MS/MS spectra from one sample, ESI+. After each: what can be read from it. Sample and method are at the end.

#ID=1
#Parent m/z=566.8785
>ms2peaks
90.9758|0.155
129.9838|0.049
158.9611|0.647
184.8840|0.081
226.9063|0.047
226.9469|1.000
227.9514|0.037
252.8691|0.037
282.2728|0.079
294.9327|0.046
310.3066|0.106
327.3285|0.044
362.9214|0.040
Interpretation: Reads as inorganic or metal-containing ion. Observed at 593 s.

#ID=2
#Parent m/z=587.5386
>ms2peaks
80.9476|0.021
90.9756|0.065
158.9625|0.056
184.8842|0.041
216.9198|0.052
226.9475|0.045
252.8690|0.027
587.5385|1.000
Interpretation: Reads as inorganic or metal-containing ion. Observed at 579 s.

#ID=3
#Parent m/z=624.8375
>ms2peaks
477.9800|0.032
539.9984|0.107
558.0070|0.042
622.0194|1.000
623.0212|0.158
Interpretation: Reads as inorganic or metal-containing ion. This scan alone may not settle the call. Observed at 575 s.

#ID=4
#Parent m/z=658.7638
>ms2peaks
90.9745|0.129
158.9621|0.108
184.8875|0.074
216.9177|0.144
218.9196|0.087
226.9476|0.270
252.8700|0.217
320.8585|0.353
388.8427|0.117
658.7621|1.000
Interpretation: Reads as inorganic or metal-containing ion. Observed at 583 s.

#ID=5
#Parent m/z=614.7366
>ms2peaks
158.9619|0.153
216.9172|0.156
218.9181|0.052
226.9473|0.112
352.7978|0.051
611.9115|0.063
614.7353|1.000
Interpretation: Reads as inorganic or metal-containing ion. Observed at 587 s.

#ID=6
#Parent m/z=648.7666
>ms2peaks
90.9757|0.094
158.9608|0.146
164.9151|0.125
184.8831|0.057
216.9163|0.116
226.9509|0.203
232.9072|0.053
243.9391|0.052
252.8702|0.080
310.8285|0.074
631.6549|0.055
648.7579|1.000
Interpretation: Reads as inorganic or metal-containing ion. Observed at 597 s.

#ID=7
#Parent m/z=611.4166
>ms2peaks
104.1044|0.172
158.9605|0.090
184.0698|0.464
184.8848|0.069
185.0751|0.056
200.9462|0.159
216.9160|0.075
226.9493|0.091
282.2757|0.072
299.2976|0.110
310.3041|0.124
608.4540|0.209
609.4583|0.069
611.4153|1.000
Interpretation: Ion formula probably C33H60N2O6P+. This scan alone may not settle the call. Observed at 581 s.

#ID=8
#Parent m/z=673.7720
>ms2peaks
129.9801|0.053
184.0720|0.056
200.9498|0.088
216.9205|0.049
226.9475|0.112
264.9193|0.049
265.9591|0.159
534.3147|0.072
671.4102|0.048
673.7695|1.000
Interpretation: Reads as inorganic or metal-containing ion. Observed at 579 s.

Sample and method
Species: Mus musculus
MS platform: impact
Study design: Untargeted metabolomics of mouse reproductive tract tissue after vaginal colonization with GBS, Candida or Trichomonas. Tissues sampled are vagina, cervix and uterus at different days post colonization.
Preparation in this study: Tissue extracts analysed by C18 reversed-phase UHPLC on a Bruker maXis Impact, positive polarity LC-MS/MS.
Material: vagina
Treatment: Trichomonas colonization
Method: C18 RP-UHPLC positive maXis Impact
Keywords: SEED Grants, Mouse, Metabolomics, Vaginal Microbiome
